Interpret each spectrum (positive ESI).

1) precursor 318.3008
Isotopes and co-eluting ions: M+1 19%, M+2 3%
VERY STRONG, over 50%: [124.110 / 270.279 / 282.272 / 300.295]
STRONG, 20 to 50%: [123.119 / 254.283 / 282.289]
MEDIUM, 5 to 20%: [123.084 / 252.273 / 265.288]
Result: Composition C18H40NO3+; not identified further. Some main peaks are unassigned, so the spectrum may be mixed. It comes off at 1.5 min. Energy setting: 20.

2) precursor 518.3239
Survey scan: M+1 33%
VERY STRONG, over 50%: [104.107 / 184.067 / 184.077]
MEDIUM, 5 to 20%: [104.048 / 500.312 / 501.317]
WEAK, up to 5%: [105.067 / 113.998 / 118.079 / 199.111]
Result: Likely the lipid LPC 18:3 (C26H48NO7P, [M+H]+). It comes off at 1.4 min. Energy setting: 20.
Peak assignments: 500.312 = C26H47NO6P+ | 184.077 = C12H10NO+ | 104.107 = C5H14NO+ | 104.048 = C7H6N+

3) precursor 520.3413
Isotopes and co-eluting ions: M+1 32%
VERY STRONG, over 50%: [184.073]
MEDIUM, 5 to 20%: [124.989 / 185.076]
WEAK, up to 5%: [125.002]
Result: Likely the lipid LPC 18:2 (C26H50NO7P, [M+H]+). It comes off at 1.6 min. Energy setting: 20.
Peak assignments: 184.073 = C5H15NO4P+

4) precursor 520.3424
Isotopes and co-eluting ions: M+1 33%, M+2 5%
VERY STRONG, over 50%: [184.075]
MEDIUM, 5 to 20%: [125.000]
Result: Likely the lipid LPC 18:2 (C26H50NO7P, [M+H]+). It comes off at 1.6 min. Energy setting: 20.
Peak assignments: 125.000 = C2H6O4P+

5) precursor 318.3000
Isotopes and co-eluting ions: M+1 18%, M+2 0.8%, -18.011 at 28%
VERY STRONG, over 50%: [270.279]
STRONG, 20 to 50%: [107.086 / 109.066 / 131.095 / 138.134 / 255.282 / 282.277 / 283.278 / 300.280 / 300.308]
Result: Composition C18H40NO3+; not identified further. It comes off at 1.5 min. Energy setting: 20.

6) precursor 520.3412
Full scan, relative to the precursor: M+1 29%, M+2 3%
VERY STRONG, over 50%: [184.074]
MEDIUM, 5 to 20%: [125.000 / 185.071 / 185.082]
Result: Likely the lipid LPC 18:2 (C26H50NO7P, [M+H]+). It comes off at 1.6 min. Energy setting: 20.
Peak assignments: 185.082 = C9H13O4+ | 184.074 = C5H15NO4P+ | 125.000 = C2H6O4P+

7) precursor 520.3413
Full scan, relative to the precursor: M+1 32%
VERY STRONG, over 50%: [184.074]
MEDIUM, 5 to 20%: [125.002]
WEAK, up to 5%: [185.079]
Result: Likely the lipid LPC 18:2 (C26H50NO7P, [M+H]+). It comes off at 1.6 min. Energy setting: 20.
Peak assignments: 184.074 = C5H15NO4P+

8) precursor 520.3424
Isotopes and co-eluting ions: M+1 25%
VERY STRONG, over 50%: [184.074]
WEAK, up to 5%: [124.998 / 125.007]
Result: Likely the lipid LPC 18:2 (C26H50NO7P, [M+H]+). It comes off at 1.6 min. Energy setting: 20.
Peak assignments: 184.074 = C5H15NO4P+

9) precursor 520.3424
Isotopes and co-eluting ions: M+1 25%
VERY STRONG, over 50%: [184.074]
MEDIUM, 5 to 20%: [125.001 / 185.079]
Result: Likely the lipid LPC 18:2 (C26H50NO7P, [M+H]+). It comes off at 1.6 min. Energy setting: 20.
Peak assignments: 184.074 = C5H15NO4P+ | 125.001 = C2H6O4P+

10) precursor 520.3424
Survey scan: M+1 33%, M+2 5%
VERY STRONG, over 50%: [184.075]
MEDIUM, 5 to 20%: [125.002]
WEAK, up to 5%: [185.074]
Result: Likely the lipid LPC 18:2 (C26H50NO7P, [M+H]+). It comes off at 1.6 min. Energy setting: 20.

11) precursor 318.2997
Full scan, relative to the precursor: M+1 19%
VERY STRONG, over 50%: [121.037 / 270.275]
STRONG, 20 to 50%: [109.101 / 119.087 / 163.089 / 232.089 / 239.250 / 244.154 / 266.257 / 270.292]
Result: Composition C18H40NO3+; not identified further. This scan alone may not settle the call. Some main peaks are unassigned, so the spectrum may be mixed. It comes off at 1.5 min. Energy setting: 20.

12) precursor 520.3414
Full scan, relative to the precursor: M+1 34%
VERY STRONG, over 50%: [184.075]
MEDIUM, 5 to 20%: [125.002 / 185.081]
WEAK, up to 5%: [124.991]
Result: Likely the lipid LPC 18:2 (C26H50NO7P, [M+H]+). It comes off at 1.6 min. Energy setting: 20.

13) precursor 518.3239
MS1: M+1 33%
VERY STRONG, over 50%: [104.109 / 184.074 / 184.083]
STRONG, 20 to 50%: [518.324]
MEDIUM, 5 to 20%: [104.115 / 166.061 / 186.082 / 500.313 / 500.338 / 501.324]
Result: Likely the lipid LPC 18:3 (C26H48NO7P, [M+H]+). It comes off at 1.4 min. Energy setting: 20.

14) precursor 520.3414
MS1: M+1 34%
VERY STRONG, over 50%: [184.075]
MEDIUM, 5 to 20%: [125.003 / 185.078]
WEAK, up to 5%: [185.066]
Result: Likely the lipid LPC 18:2 (C26H50NO7P, [M+H]+). It comes off at 1.6 min. Energy setting: 20.

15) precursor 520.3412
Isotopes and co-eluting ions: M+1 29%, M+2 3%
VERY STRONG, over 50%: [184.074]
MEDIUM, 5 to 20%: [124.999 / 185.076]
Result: Likely the lipid LPC 18:2 (C26H50NO7P, [M+H]+). It comes off at 1.6 min. Energy setting: 20.
Peak assignments: 184.074 = C5H15NO4P+ | 124.999 = C2H6O4P+

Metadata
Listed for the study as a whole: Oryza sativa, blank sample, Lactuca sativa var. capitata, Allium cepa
Instrument: Waters Xevo G2 Q-Tof
This injection: cultivar: Nanbu komugi; organism: Triticum aestivum; tissue: Endosperm
Title: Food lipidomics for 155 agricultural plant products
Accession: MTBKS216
